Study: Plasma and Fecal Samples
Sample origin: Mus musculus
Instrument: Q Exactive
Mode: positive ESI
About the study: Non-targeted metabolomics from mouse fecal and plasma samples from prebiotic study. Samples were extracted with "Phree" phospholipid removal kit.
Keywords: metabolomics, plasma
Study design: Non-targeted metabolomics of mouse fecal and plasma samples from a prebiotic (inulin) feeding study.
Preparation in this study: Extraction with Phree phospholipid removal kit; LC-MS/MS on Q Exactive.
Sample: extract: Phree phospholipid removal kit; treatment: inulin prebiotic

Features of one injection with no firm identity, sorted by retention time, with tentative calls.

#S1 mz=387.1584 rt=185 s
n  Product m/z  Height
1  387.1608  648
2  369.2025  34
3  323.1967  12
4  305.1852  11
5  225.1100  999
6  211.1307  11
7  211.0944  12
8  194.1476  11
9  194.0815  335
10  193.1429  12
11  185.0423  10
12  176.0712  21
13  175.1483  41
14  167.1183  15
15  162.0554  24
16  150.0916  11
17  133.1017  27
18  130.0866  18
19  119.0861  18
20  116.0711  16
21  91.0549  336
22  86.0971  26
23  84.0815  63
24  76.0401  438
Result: Low-mass fragments fit 91.0549 C7H7+, 84.0815 C5H10N+, 76.0401 C2H6NO2+. Commonly read as 91.0549 (benzyl or tropylium), though other structures fit.

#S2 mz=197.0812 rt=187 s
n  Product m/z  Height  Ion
1  197.0810  143  precursor
2  179.0704  376  C10H11O3+ (H2O lost)
3  151.0744  39
4  151.0391  999  C8H7O3+ (C2H6O lost)
5  149.0598  24
6  137.0599  13
7  125.0600  298  C7H9O2+ (C3H4O2 lost)
8  111.0444  12
9  110.0366  21
Result: [M+H]+ of C10H12O4; best candidate, uncertain: beta-Hydroxypropiovanillone, COc1cc(C(=O)CCO)ccc1O.
Structure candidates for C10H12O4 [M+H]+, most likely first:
  59% beta-Hydroxypropiovanillone, COc1cc(C(=O)CCO)ccc1O
  3% 3-hydroxy-1-(3-hydroxy-4-methoxyphenyl)propan-1-one, COc1ccc(C(=O)CCO)cc1O
  38% other

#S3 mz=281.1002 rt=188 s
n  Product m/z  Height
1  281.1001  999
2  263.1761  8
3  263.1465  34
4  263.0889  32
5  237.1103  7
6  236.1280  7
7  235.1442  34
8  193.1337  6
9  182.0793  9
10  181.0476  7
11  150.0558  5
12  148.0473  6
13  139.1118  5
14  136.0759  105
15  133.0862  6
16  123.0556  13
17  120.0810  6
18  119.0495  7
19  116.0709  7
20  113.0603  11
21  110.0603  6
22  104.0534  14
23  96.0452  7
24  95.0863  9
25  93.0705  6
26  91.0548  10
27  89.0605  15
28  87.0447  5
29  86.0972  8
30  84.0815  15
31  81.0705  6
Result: Mass differences fit H2O to 263.0889. Low-mass fragments fit 136.0759 C8H10NO+, 133.0862 C6H13O3+, 123.0556 C6H7N2O+, 120.0810 C8H10N+, 116.0709 C5H10NO2+, 113.0603 C6H9O2+, 110.0603 C6H8NO+, 96.0452 C5H6NO+, 95.0863 C7H11+, 93.0705 C7H9+, 91.0548 C7H7+, 89.0605 C4H9O2+, 86.0972 C5H12N+, 84.0815 C5H10N+, 81.0705 C6H9+. Commonly read as 136.0759 (tyrosine immonium), though other structures fit.
